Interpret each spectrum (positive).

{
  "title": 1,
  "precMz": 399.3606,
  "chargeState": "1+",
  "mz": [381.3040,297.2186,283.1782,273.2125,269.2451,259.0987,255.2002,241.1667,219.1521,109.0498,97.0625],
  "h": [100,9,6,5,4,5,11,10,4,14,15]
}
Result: Ion formula C28H47O+; adduct and structure open. A better scan would help confirm this. Much of the strong signal is not assigned to this ion. RT 19.5 min.

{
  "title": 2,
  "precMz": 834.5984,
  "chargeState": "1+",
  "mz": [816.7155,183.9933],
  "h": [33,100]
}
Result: Likely the lipid PC 40:6 (C48H84NO8P, [M+H]+). Confidence 0.72. RT 19.6 min.

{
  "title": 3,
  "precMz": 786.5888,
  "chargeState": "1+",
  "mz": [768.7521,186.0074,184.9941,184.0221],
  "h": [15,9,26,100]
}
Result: Ion formula probably C44H83NO8P+. The selected precursor is its M+2 isotope peak. RT 19.7 min.

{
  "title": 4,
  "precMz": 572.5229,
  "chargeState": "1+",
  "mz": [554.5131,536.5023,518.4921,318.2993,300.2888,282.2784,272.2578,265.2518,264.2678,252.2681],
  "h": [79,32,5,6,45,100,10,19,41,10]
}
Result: Tentatively the lipid Cer 34:0;O4 (C34H69NO5, [M+H]+). Confidence 0.56. RT 19.3 min.
Peak formulas, by exact mass: 252.2681: C17H34N+; 264.2678: C18H34N+; 265.2518: C18H33O+; 272.2578: C16H34NO2+; 282.2784: C18H36NO+; 300.2888: C18H38NO2+; 318.2993: C18H40NO3+; 518.4921: C34H64NO2+ (loss of 3 H2O); 536.5023: C34H66NO3+ (loss of 2 H2O); 554.5131: C34H68NO4+ (loss of H2O)

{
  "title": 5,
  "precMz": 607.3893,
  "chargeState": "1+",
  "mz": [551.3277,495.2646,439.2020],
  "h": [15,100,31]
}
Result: Likely formula C38H55O4P ([M+H]+, ion C38H56O4P+). Likely class: Organic phosphoric acids and derivatives. Confidence 0.88. RT 19.4 min.
Chance of each structure for C38H55O4P [M+H]+: CC(C)(C)c1ccc(OP(=O)(Oc2ccc(C(C)(C)C)cc2C(C)(C)C)Oc2ccc(C(C)(C)C)cc2C(C)(C)C)cc1 (in silico): 0.16; (2-tert-butylphenyl) bis(2,4-ditert-butylphenyl) phosphate, CC(C)(C)c1ccc(OP(=O)(Oc2ccccc2C(C)(C)C)Oc2ccc(C(C)(C)C)cc2C(C)(C)C)c(C(C)(C)C)c1: 0.04; none of these: 0.80
Peak formulas, by exact mass: 439.2020: C26H32O4P+; 495.2646: C30H40O4P+; 551.3277: C34H48O4P+ (loss of C4H8)

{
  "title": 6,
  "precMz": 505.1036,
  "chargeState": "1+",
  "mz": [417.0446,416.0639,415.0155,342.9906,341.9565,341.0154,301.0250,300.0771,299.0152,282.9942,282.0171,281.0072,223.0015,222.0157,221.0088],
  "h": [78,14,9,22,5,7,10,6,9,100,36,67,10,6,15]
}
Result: Reads as siloxane background ion. A better scan would help confirm this. Confidence 0.93. RT 19.2 min.

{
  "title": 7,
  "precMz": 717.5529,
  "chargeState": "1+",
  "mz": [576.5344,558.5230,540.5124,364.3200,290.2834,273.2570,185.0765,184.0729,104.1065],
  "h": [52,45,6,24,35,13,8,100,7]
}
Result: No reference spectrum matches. Tentative formulas, best first: C39H78N2O7P+, score 0.31. Losses from the precursor: C2H8NO4P to 576.5344. Small ions: 104.1065 C5H14NO+. RT 19.4 min.

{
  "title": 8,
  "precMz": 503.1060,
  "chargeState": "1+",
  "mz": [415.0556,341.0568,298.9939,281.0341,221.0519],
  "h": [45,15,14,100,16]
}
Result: Reads as siloxane background ion. A better scan would help confirm this. Confidence 0.93. RT 19.1 min.

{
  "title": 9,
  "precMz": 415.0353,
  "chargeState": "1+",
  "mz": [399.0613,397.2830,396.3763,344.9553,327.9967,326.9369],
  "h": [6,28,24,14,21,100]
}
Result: Reads as inorganic or metal-containing ion. A better scan would help confirm this. Confidence 0.78. RT 19.1 min.

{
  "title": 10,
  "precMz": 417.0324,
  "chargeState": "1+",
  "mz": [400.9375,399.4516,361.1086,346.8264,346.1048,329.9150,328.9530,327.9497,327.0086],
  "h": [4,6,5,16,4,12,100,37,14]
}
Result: Reads as inorganic or metal-containing ion. A better scan would help confirm this. Confidence 0.78. RT 19.1 min.

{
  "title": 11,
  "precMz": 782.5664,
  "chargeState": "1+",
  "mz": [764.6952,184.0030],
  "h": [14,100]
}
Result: Likely the lipid PC 36:4 (C44H80NO8P, [M+H]+). Confidence 0.80. RT 19.3 min.

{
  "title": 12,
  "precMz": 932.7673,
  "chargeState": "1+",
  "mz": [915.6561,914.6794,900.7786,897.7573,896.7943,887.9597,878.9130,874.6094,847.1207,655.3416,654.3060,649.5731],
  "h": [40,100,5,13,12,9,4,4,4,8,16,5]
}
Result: Ion formula probably C60H102NO6+. Much of the strong signal is not assigned to this ion. RT 19.0 min.

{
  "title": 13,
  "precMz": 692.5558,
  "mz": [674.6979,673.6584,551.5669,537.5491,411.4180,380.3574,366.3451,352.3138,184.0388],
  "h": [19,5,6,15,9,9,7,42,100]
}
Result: Ion formula probably C38H79NO7P+. A better scan would help confirm this. RT 19.3 min.

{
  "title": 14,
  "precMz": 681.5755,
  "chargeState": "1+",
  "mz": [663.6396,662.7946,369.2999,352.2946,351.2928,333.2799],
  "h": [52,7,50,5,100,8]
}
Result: Ion formula C40H77N2O6+; adduct and structure open. A better scan would help confirm this. RT 19.3 min.

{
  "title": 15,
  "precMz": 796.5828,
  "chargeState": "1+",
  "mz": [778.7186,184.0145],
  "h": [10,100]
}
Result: Likely formula C45H82NO8P ([M+H]+, ion C45H83NO8P+). Likely class: Glycerophospholipids. Confidence 0.81. RT 19.7 min.
Peak formulas, by exact mass: 184.0145: C7H7NO3P+

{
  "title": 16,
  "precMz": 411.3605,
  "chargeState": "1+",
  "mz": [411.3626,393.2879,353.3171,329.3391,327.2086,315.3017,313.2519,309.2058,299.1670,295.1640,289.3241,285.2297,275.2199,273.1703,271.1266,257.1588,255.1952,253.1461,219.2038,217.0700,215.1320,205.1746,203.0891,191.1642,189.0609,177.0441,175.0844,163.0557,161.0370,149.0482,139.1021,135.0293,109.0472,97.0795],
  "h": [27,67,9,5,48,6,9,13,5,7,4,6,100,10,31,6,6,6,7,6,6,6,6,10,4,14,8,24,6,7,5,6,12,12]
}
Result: Ion formula C29H47O+; adduct and structure open. A better scan would help confirm this. Much of the strong signal is not assigned to this ion. RT 19.7 min.

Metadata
Source given for the study: soil microbial community
MS platform: LTQ Orbitrap Velos Pro
Preparation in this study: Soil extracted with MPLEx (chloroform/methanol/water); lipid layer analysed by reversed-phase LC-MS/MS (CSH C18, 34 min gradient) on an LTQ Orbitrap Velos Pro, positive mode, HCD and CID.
Material: arid grassland soil
Time: 0 min after wet-up
Treatment: dry soil, no rewetting
Method: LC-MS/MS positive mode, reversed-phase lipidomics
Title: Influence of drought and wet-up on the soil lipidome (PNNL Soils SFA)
